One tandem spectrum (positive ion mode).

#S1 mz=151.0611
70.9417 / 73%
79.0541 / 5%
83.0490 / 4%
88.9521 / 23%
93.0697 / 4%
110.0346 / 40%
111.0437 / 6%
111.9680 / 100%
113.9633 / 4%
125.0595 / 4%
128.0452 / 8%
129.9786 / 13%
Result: Composition C6H7N4O+; not identified further. A better scan would help confirm this. Much of the strong signal is not assigned to this ion. Observed at 395 s.

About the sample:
Species: Mus musculus
Acquired on: Q Exactive
Health: Chagas disease (infected)
Method: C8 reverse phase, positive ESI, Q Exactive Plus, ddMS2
Material: stomach tissue
Time: 12 days
Stomach position: middle
Title: Mice GIMap Stomach Positive
Repository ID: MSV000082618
